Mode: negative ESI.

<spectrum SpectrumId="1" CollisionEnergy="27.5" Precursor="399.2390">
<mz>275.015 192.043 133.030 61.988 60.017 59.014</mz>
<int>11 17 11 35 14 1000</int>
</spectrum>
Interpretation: Tentative composition C21H35O7-.
Assigned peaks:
59.014: C2H3O2-
Candidates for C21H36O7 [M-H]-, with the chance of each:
COC(=O)CCCCCCC1C(OC(C)=O)CC(OC2CCCCO2)C1CO (0.13)
not listed (0.87)

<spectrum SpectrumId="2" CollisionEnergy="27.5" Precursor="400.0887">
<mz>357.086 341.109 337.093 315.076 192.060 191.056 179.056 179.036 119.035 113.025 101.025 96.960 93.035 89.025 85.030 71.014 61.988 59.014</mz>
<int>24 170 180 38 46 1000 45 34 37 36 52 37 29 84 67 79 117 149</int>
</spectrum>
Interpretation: Tentative composition C16H18NO11-.
Assigned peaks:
191.056: C7H11O6-
179.056: C6H11O6-
101.025: C4H5O3-
89.025: C3H5O3-
85.030: C4H5O2-
71.014: C3H3O2-
59.014: C2H3O2-

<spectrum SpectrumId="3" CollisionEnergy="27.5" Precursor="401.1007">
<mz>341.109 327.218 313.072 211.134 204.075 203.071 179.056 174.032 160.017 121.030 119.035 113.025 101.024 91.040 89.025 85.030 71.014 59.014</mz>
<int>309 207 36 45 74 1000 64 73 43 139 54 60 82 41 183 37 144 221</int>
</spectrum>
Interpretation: Ion C18H22ClO8-, likely [M+Cl]- of C18H22O8; structure open.
Assigned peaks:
211.134: C12H19O3-
203.071: C12H11O3-
179.056: C6H11O6-
121.030: C7H5O2-
119.035: C4H7O4-
113.025: C5H5O3-
101.024: C4H5O3-
91.040: C3H7O3-
89.025: C3H5O3-
71.014: C3H3O2-
59.014: C2H3O2-

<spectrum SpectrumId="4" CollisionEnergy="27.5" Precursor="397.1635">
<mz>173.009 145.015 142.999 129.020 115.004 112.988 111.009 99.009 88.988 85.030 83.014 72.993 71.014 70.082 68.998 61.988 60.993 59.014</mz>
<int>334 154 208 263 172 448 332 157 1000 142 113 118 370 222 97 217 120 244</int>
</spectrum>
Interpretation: Small ions: 145.015 C5H5O5-, 142.999 C5H3O5-, 129.020 C5H5O4-, 115.004 C4H3O4-, 111.009 C5H3O3-, 99.009 C4H3O3-, 85.030 C4H5O2-, 83.014 C4H3O2-, 72.993 C2HO3-, 71.014 C3H3O2-, 59.014 C2H3O2-. Ranked ion formulas (unconfirmed): C23H25O6- 0.27.

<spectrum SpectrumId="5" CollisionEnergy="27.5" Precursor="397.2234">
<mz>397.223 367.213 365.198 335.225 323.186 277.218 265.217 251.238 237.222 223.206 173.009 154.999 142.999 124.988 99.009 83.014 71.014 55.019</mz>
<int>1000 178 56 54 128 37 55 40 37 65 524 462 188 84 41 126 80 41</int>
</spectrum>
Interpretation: Tentative composition C21H33O7-.
Assigned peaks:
397.223: C21H33O7- (precursor)
367.213: C20H31O6- (CH2O lost)
365.198: C20H29O6- (CH4O lost)
323.186: C18H27O5- (C3H6O2 lost)
277.218: C18H29O2-
265.217: C17H29O2-
251.238: C17H31O-
173.009: C6H5O6-
142.999: C5H3O5-
99.009: C4H3O3-
83.014: C4H3O2-
71.014: C3H3O2-
55.019: C3H3O-

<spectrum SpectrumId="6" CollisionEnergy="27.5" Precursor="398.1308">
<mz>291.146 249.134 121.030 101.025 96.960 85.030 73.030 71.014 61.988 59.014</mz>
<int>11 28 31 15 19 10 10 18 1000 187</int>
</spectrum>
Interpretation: Small ions: 59.014 C2H3O2-. Ranked ion formulas (unconfirmed): C15H28NO7S2- 0.53; C14H24NO12- 0.34.

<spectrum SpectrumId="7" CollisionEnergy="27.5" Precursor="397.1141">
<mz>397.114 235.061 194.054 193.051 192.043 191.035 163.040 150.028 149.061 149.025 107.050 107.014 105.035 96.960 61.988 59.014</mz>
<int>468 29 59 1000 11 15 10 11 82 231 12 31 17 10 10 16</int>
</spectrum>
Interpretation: Ion C18H21O10-, likely [M-H]- of C18H22O10; structure open.
Assigned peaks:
397.114: C18H21O10- (precursor)
193.051: C10H9O4-
149.061: C9H9O2-
149.025: C8H5O3-
Candidates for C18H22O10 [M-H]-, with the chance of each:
3R-(+)-5-O-[6'-O-acetyl]-glucopyranosyl-5-hydroxymellein, CC(=O)OCC1OC(Oc2ccc(O)c3c2CC(C)OC3=O)C(O)C(O)C1O (0.16)
not listed (0.84)

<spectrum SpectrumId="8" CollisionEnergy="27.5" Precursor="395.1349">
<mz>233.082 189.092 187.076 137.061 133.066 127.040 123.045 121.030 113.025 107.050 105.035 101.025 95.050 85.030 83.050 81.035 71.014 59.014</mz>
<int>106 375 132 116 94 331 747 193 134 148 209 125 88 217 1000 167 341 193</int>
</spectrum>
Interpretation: Ion C19H23O9-, likely [M-H]- of C19H24O9; structure open.
Assigned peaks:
233.082: C13H13O4-
189.092: C12H13O2-
187.076: C12H11O2-
137.061: C8H9O2-
133.066: C9H9O-
127.040: C6H7O3-
123.045: C7H7O2-
121.030: C7H5O2-
113.025: C5H5O3-
107.050: C7H7O-
105.035: C7H5O-
101.025: C4H5O3-
95.050: C6H7O-
85.030: C4H5O2-
83.050: C5H7O-
81.035: C5H5O-
71.014: C3H3O2-
59.014: C2H3O2-

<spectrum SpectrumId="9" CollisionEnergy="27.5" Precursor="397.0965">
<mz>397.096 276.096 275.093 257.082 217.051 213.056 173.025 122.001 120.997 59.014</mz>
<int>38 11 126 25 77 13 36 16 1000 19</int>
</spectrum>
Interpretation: Ranked ion formulas (unconfirmed): C18H21O8S- 0.32; C19H17N4O4S- 0.18.

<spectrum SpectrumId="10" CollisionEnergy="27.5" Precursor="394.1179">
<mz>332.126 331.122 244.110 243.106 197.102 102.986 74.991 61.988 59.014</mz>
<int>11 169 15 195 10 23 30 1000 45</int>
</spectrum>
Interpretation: Ranked ion formulas (unconfirmed): C15H24NO9S- 0.35.

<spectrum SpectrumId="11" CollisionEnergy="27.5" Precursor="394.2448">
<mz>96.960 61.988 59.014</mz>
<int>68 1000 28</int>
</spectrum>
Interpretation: Tentative composition C18H36NO8-.

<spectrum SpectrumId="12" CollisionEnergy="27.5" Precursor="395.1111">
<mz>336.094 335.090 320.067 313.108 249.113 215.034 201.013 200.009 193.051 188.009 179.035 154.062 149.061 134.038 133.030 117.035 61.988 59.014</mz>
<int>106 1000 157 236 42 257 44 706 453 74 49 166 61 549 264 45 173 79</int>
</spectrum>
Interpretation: Mass differences fit C2H4O2 to 335.090. Small ions: 154.062 C6H8N3O2-, 59.014 C2H3O2-.

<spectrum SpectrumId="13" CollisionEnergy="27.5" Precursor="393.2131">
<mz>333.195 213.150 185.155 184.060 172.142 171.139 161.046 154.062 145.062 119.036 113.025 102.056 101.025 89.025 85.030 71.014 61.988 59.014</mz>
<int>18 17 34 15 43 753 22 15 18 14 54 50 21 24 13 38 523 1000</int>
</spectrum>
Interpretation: Tentative composition C18H33O9-.
Assigned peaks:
171.139: C10H19O2-
113.025: C5H5O3-
59.014: C2H3O2-

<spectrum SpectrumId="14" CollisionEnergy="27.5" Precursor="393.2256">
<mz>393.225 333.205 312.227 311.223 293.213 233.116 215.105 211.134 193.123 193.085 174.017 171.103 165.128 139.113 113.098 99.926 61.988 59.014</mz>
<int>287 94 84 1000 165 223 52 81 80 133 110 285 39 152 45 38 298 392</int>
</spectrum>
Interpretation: Small ions: 139.113 C9H15O-, 59.014 C2H3O2-.

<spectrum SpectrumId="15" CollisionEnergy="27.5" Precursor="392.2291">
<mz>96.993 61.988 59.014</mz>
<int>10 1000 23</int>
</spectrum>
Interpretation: Tentative composition C18H34NO8-.

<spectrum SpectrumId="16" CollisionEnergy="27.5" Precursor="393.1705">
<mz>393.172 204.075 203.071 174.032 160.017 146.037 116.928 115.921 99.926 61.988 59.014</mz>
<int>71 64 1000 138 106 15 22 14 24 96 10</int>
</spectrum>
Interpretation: Tentative composition C24H25O5-.
Assigned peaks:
393.172: C24H25O5- (precursor)
203.071: C12H11O3-
174.032: C10H6O3-•

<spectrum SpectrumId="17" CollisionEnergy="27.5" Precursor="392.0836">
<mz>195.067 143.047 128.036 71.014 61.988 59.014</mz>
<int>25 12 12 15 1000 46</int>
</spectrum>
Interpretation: Ranked ion formulas (unconfirmed): C18H19ClN3O3S- 0.16.

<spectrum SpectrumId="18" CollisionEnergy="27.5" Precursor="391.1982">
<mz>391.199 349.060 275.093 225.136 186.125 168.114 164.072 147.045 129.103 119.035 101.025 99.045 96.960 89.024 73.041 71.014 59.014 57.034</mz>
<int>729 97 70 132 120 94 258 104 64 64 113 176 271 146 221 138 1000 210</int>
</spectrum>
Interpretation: Small ions: 168.114 C8H14N3O-, 129.103 C6H13N2O-, 119.035 C4H7O4-, 101.025 C4H5O3-, 99.045 C5H7O2-, 89.024 C3H5O3-, 73.041 C2H5N2O-, 71.014 C3H3O2-, 59.014 C2H3O2-, 57.034 C3H5O-. Ranked ion formulas (unconfirmed): C19H27N4O5- 0.44. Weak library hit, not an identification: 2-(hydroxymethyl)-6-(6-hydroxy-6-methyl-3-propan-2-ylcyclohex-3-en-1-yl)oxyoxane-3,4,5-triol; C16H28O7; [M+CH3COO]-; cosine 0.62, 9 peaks.

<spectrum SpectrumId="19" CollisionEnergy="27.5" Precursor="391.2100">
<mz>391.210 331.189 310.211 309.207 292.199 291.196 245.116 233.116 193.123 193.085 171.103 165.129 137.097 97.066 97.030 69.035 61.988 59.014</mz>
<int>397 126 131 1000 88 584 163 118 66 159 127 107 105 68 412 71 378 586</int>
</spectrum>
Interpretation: Likely metal adduct ion.

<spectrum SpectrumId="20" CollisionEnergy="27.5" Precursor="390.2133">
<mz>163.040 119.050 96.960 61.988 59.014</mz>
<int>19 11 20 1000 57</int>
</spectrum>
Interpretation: Small ions: 59.014 C2H3O2-. Ranked ion formulas (unconfirmed): C18H32NO8- 0.89.

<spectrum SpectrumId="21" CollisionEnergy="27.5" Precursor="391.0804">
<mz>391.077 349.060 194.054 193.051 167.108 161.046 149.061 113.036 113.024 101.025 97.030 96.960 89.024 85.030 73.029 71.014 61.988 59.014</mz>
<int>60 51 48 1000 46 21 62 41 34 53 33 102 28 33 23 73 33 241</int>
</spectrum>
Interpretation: Small ions: 101.025 C4H5O3-, 71.014 C3H3O2-, 59.014 C2H3O2-. Ranked ion formulas (unconfirmed): C14H19N2O9S- 0.39.

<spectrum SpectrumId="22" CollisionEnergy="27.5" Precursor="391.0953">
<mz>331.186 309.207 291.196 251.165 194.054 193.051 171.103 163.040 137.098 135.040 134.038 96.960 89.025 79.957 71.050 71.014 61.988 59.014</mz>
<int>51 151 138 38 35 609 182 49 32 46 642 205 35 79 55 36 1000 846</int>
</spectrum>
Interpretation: Small ions: 171.103 C9H15O3-, 71.050 C4H7O-, 59.014 C2H3O2-. Ranked ion formulas (unconfirmed): C18H19N2O6S- 0.11.

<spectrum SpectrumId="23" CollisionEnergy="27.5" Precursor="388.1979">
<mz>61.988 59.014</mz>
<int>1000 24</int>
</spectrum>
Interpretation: Tentative composition C18H30NO8-.

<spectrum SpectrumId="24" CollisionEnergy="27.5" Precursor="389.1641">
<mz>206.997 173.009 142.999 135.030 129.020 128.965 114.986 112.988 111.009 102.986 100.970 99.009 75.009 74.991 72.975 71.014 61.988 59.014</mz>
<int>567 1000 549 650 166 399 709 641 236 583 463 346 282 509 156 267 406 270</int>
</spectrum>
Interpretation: Ranked ion formulas (unconfirmed): C18H29O7S- 0.51. Assuming C18H29O7S-: assigned ions: 206.997 C6H7O6S-, 173.009 C6H5O6-, 142.999 C5H3O5-, 135.030 C4H7O5-, 129.020 C5H5O4-, 128.965 C4HO3S-, 114.986 C4H3O2S-, 112.988 C4HO4-, 111.009 C5H3O3-, 102.986 C3H3O2S-, 100.970 C3HO2S-, 99.009 C4H3O3-, 75.009 C2H3O3-, 74.991 C2H3OS-, 72.975 C2HOS-, 71.014 C3H3O2-, 59.014 C2H3O2-.

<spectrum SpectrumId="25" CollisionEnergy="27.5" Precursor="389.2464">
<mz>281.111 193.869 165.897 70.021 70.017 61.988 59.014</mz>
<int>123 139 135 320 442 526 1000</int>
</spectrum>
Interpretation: Small ions: 59.014 C2H3O2-. Ranked ion formulas (unconfirmed): C19H37N2O4S- 0.13.

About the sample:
Species named by the depositors: Coriandrum sativum
MS platform: Q Exactive
Dataset: Reference metabolome of Coriandrum sativum, several tissues, redundant spectra removed
